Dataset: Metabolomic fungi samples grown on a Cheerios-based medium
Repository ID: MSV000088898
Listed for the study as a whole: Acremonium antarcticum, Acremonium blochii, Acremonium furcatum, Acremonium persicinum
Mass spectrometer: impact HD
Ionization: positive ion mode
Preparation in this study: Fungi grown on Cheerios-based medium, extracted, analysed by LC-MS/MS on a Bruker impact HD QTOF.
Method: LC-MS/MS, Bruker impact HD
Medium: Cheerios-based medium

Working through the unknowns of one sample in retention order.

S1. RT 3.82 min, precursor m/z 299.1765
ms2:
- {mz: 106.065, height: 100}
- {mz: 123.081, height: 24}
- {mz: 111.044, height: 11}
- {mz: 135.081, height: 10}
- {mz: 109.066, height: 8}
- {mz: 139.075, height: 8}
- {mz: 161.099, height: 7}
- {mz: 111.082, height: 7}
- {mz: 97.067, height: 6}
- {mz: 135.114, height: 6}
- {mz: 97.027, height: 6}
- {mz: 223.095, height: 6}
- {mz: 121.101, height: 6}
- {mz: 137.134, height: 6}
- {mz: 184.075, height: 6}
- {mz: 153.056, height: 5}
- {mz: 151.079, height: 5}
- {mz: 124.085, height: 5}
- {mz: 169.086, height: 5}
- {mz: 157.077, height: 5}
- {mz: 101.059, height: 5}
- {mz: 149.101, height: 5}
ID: By mass alone: 137.134 C10H17+, 111.082 C7H11O+, 106.065 C7H8N+. Tentative formulas, best first: C18H23N2O2+ 0.27.

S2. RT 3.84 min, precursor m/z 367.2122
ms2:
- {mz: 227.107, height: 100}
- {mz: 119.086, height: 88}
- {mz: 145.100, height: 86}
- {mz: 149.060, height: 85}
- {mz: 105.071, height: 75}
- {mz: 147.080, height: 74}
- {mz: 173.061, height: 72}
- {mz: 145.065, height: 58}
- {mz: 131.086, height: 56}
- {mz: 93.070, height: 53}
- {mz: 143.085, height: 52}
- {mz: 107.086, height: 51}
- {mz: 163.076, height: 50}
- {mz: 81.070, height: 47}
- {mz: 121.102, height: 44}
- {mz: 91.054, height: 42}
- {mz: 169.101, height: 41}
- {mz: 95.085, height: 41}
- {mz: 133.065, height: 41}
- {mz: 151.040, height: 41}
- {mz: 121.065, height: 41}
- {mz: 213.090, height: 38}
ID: C20H31O6+; most likely C20H30O6 as [M+H]+. No structure assigned.
Peak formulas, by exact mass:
81.070 C6H9+
91.054 C7H7+
93.070 C7H9+
95.085 C7H11+
105.071 C8H9+
107.086 C8H11+
119.086 C9H11+
121.065 C8H9O+
121.102 C9H13+
131.086 C10H11+
133.065 C9H9O+
143.085 C11H11+
145.065 C10H9O+
145.100 C11H13+
147.080 C10H11O+
149.060 C9H9O2+
151.040 C8H7O3+
163.076 C10H11O2+
169.101 C13H13+ (loss of C7H18O6)
173.061 C11H9O2+ (loss of C9H22O4)

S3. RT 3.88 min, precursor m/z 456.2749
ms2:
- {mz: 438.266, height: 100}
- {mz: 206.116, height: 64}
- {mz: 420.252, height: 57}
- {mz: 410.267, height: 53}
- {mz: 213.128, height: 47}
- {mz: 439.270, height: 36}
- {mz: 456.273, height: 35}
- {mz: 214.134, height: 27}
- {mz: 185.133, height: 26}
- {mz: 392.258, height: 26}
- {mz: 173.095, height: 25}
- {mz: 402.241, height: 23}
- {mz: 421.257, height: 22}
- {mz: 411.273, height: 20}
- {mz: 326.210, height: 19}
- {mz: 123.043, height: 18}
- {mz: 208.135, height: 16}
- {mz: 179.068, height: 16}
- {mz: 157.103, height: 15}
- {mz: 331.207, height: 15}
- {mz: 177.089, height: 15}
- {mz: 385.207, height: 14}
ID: Ion formula probably C27H38NO5+.
Peak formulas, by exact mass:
173.095 C12H13O+
185.133 C14H17+
208.135 C12H18NO2+
213.128 C15H17O+
331.207 C24H27O+ (loss of C3H11NO4)
392.258 C26H34NO2+ (loss of CH2O2 + H2O)
410.267 C26H36NO3+ (loss of CH2O2)
420.252 C27H34NO3+ (loss of 2 H2O)
438.266 C27H36NO4+ (loss of H2O)
456.273 C27H38NO5+ (precursor)

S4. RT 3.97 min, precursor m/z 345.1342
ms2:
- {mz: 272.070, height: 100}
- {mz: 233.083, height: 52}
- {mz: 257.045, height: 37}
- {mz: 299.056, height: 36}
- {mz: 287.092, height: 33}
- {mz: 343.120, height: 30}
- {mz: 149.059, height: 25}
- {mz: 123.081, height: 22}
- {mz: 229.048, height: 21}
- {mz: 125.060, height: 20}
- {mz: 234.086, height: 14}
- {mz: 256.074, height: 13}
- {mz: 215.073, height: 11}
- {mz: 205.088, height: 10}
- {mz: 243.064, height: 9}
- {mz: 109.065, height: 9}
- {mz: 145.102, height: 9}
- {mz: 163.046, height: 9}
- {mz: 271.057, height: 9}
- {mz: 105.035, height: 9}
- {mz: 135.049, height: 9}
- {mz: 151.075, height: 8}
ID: Ion formula probably C19H21O6+.
Peak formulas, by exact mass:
109.065 C7H9O+
123.081 C8H11O+
125.060 C7H9O2+
145.102 C11H13+
149.059 C9H9O2+ (loss of C10H12O4)
151.075 C9H11O2+ (loss of C10H10O4)
233.083 C13H13O4+ (loss of C6H8O2)
243.064 C14H11O4+ (loss of C5H10O2)
257.045 C14H9O5+ (loss of C5H12O)
287.092 C16H15O5+ (loss of C3H6O)

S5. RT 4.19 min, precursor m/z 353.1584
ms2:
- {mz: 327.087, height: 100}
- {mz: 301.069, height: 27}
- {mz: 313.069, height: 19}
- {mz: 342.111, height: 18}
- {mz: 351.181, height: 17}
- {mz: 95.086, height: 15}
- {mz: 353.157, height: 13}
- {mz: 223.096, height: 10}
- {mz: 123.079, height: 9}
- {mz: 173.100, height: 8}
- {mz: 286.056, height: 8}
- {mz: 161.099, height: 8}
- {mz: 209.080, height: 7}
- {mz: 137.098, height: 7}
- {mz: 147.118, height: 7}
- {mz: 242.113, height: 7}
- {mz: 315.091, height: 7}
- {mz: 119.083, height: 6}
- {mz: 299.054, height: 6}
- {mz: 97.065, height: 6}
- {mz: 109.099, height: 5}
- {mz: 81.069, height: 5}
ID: By mass alone: 147.118 C11H15+, 95.086 C7H11+.

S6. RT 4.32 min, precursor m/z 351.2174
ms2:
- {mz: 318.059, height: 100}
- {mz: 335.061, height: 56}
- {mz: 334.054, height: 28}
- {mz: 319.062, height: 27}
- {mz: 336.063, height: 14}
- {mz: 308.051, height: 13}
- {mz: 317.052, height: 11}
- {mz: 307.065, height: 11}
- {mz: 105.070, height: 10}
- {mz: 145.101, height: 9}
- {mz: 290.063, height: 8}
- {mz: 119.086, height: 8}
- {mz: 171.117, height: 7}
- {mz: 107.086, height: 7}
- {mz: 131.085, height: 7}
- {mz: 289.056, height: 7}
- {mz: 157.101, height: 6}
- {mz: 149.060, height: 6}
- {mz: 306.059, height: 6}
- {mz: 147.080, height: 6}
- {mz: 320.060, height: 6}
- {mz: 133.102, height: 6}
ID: C20H31O5+; most likely C20H30O5 as [M+H]+. No structure assigned. Some main peaks are unassigned, so the spectrum may be mixed.

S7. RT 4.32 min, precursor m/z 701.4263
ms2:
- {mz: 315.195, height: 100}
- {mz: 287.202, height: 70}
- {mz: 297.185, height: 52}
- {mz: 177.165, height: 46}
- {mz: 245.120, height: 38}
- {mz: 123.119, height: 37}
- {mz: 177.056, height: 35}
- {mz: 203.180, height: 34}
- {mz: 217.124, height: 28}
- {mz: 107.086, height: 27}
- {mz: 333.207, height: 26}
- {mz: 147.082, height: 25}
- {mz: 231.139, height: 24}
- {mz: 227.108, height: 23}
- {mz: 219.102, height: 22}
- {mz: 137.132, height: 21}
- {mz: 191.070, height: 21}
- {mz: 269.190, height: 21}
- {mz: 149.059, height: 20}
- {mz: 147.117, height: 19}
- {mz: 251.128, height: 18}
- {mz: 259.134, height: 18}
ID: Ion formula probably C40H61O10+.
Ranked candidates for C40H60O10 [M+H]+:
C=C1CCC2C(C)(CO)C(O)CCC2(C)C1CC=C1C(=O)OCC1OC(=O)C(=CCO)C(O)CC1C(=C)CCC2C(C)(CO)C(O)CCC12C: 0.10
Efomycin K, CC(O)C(C)C=CC(=O)C(C)C(O)C(C)C1OC(=O)C=CC=CC(C)C(C(C)C(O)C(C)C(=O)C=CC(C)C(C)O)OC(=O)C=CC=CC1C: 0.05
something else: 0.85
Peak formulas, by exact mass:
107.086 C8H11+
137.132 C10H17+
147.082 C10H11O+
147.117 C11H15+
149.059 C9H9O2+
177.056 C10H9O3+
177.165 C13H21+
191.070 C11H11O3+
203.180 C15H23+
217.124 C14H17O2+
219.102 C13H15O3+
227.108 C15H15O2+
231.139 C15H19O2+
251.128 C14H19O4+
259.134 C16H19O3+
269.190 C19H25O+
287.202 C19H27O2+
297.185 C20H25O2+
315.195 C20H27O3+
333.207 C20H29O4+

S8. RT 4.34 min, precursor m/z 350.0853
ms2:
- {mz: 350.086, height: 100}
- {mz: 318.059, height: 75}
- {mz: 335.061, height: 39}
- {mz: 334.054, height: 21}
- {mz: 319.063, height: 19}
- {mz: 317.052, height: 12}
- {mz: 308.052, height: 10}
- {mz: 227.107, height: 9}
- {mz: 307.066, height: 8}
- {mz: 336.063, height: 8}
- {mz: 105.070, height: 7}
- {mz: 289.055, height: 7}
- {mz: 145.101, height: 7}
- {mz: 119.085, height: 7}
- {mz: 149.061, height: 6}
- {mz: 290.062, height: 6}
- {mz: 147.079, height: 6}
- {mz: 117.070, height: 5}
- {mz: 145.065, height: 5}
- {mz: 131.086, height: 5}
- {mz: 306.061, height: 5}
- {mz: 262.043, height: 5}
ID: Precursor loses CH4O to 318.059. By mass alone: 145.101 C11H13+, 131.086 C10H11+, 117.070 C9H9+, 105.070 C8H9+. Tentative formulas, best first: C20H16NO3S+ 0.23; C14H17NNaO8+ 0.19.

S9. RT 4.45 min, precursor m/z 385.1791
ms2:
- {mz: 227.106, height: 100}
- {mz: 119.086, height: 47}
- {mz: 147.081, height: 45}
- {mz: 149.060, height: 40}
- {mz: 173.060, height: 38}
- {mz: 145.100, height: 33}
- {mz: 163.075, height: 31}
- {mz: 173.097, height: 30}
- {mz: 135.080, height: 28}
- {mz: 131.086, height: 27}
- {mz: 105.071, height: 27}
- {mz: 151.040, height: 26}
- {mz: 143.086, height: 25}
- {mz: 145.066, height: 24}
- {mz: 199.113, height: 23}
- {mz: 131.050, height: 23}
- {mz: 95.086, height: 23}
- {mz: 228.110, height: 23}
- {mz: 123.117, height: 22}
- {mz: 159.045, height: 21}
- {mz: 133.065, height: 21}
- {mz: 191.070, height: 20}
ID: Tentative formulas, best first: C26H25O3+ 0.51; C18H29N2O5S+ 0.20. Assuming C26H25O3+: fragment formulas: 227.106 C15H15O2+, 199.113 C14H15O+, 191.070 C11H11O3+, 173.097 C12H13O+, 173.060 C11H9O2+, 163.075 C10H11O2+, 159.045 C10H7O2+, 151.040 C8H7O3+, 149.060 C9H9O2+, 147.081 C10H11O+, 145.100 C11H13+, 145.066 C10H9O+, 143.086 C11H11+, 135.080 C9H11O+, 133.065 C9H9O+, 131.086 C10H11+, 131.050 C9H7O+, 123.117 C9H15+, 119.086 C9H11+, 105.071 C8H9+, 95.086 C7H11+.

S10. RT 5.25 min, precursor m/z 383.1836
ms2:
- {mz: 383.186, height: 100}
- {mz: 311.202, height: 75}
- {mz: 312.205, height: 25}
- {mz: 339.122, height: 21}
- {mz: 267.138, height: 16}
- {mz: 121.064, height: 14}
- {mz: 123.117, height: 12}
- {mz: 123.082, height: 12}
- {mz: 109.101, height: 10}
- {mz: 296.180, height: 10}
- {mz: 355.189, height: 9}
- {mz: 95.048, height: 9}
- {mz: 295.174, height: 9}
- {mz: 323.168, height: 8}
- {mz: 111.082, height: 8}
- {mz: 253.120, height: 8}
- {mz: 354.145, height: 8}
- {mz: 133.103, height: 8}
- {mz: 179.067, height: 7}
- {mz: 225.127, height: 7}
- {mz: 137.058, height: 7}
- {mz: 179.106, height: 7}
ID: Ion formula probably C21H28NaO5+.
Ranked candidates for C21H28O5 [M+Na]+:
Cortisone, CC12CCC(=O)C=C1CCC1C2C(=O)CC2(C)C1CCC2(O)C(=O)CO: 0.22
Aldosterone, CC12CCC(=O)C=C1CCC1C2C(O)CC2(C=O)C(C(=O)CO)CCC12: 0.06
something else: 0.72
Peak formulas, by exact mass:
109.101 C8H13+
111.082 C7H11O+
121.064 C6H10NaO+
123.082 C8H11O+
123.117 C9H15+
179.067 C8H12NaO3+
225.127 C16H17O+ (loss of C5H11NaO4)
253.120 C15H18NaO2+ (loss of C6H10O3)
323.168 C21H23O3+ (loss of H5NaO2)
339.122 C18H20NaO5+ (loss of C3H8)
355.189 C20H28NaO4+ (loss of CO)
383.186 C21H28NaO5+ (precursor)

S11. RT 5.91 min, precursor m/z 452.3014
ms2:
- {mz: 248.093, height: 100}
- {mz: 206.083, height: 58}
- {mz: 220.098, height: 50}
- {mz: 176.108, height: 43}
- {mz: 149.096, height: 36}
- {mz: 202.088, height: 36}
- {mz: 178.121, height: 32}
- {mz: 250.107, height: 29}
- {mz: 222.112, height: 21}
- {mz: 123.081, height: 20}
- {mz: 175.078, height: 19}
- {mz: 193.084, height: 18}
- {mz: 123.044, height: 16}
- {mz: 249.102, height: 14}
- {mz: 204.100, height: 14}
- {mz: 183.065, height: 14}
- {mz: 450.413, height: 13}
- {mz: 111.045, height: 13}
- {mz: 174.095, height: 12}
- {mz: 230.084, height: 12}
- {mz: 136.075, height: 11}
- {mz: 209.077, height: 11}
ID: Ion formula probably C25H42NO6+.
Peak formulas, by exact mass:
111.045 C6H7O2+
123.081 C8H11O+
136.075 C8H10NO+
149.096 C10H13O+
176.108 C11H14NO+
183.065 C9H11O4+
202.088 C12H12NO2+
206.083 C11H12NO3+
220.098 C12H14NO3+
222.112 C12H16NO3+
248.093 C13H14NO4+
250.107 C13H16NO4+

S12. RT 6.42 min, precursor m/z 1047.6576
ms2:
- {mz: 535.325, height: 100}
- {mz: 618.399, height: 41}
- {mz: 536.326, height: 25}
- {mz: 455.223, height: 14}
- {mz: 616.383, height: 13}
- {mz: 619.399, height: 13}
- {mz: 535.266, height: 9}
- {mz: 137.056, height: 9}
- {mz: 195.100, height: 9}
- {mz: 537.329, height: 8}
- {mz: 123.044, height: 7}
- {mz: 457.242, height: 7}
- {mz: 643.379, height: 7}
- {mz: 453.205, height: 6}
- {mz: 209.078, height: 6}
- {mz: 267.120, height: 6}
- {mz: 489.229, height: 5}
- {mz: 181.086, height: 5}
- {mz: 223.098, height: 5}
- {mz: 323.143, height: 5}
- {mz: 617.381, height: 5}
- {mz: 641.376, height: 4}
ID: Ion formula probably C56H96NaO16+. Another ion of the same compound would help confirm this. Some main peaks are unassigned, so the spectrum may be mixed.
